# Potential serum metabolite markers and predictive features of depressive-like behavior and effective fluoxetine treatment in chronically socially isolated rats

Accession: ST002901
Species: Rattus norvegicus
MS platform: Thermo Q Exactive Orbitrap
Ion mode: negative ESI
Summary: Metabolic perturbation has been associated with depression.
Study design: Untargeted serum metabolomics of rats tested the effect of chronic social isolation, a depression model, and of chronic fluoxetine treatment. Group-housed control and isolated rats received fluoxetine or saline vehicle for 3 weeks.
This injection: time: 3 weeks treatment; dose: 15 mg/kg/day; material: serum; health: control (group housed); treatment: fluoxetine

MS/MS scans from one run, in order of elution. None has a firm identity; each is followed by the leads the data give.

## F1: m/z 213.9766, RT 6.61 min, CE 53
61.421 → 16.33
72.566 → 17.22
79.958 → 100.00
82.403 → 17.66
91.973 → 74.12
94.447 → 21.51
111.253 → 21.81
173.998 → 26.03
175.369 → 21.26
Likely multiply charged ion. This ion alone may not settle the call.

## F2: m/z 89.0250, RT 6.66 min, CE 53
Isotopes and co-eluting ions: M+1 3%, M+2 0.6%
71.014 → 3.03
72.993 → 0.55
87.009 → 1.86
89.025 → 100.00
Ion C3H5O3-, likely [M-H]- of C3H6O3; structure open.
Possible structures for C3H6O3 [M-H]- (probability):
Lactic acid, CC(O)C(=O)O, p=0.12
1,1-dihydroxypropan-2-one, CC(=O)C(O)O, p=0.08
Dihydroxyacetone, O=C(CO)CO, p=0.06
prop-2-ene-1,1,2-triol, C=C(O)C(O)O, p=0.05
3,3-dihydroxypropanal, O=CCC(O)O, p=0.04
something else, p=0.65
Annotated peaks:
71.014: C3H3O2-
72.993: C2HO3-
89.025: C3H5O3- precursor

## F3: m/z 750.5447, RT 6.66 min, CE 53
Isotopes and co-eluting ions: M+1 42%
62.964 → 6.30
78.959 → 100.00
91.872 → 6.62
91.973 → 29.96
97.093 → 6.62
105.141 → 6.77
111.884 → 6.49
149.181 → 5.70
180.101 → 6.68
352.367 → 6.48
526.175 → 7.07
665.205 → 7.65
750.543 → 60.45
Candidate ion formulas, none certain: C43H77NO7P- (score 0.14, explains 37%).

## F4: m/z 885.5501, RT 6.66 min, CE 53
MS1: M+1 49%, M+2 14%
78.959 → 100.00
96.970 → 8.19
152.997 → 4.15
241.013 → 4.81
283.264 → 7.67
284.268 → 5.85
Probably PI 38:4, C47H83O13P, as [M-H]-.
Annotated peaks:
78.959: O3P-
96.970: H2O4P-
152.997: C3H6O5P-
241.013: C6H10O8P-
283.264: C18H35O2-

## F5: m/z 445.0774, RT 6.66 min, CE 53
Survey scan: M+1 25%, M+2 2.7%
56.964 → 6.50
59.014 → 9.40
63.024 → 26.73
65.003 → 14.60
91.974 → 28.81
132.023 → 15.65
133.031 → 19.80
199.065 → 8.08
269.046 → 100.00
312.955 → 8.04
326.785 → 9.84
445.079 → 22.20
Tentatively apigenin-7-O-glucuronide, O=C(O)C1OC(Oc2cc(O)c3c(=O)cc(-c4ccc(O)cc4)oc3c2)C(O)C(O)C1O or a related isomer (C21H18O11, [M-H]-).
Possible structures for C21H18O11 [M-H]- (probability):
O=C(O)C1OC(Oc2cc(O)c3c(=O)c(-c4ccc(O)cc4)coc3c2)C(O)C(O)C1O, p=0.07
apigenin-7-O-glucuronide, O=C(O)C1OC(Oc2cc(O)c3c(=O)cc(-c4ccc(O)cc4)oc3c2)C(O)C(O)C1O, p=0.04
something else, p=0.89
Annotated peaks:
59.014: C2H3O2-
63.024: C5H3-
65.003: C4HO-
269.046: C15H9O5-
445.079: C21H17O11- precursor

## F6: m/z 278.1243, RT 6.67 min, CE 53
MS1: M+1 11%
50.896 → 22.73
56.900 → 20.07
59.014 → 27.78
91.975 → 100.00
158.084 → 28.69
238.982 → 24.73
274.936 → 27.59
Tentative composition C11H20NO7-. This scan alone may not settle the call.
Annotated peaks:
59.014: C2H3O2-

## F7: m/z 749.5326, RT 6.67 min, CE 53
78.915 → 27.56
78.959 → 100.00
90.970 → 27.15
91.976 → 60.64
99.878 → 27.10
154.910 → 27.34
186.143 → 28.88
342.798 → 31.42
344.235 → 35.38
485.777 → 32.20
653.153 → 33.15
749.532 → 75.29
A weak lead: PA 36:0, C39H77O8P, [M+HCOO]-.

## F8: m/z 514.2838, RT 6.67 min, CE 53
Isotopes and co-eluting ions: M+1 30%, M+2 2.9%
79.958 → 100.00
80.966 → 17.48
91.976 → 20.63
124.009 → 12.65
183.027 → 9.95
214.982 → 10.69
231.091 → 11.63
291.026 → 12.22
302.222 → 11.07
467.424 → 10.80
Likely Taurocholic acid, CC(CCC(=O)NCCS(=O)(=O)O)C1CCC2C3C(O)CC4CC(O)CCC4(C)C3CC(O)C12C or a close isomer (C26H45NO7S, [M-H]-). Class: Steroids and steroid derivatives.
Possible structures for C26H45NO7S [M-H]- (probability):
Taurocholic acid, CC(CCC(=O)NCCS(=O)(=O)O)C1CCC2C3C(O)CC4CC(O)CCC4(C)C3CC(O)C12C, p=0.11
taurohyocholic acid, CC(CCC(=O)NCCS(=O)(=O)O)C1CCC2C3C(O)C(O)C4CC(O)CCC4(C)C3CCC12C, p=0.10
CC(CCC(=O)NCCS(=O)(=O)O)C1CCC2C3(O)CCC4CC(O)CCC4(C)C3CC(O)C12C, p=0.08
CC(CCC(=O)C(CN)S(=O)(=O)O)C1CCC2C3C(O)CC4CC(O)CCC4(C)C3CC(O)C12C, p=0.07
CC(CCC(=O)NCCS(=O)(=O)O)C1C(O)CC2C3C(O)CC4CC(O)CCC4(C)C3CCC21C, p=0.06
something else, p=0.58
Annotated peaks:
80.966: HO3S-
183.027: C12H7S-
231.091: C13H13NO3-•
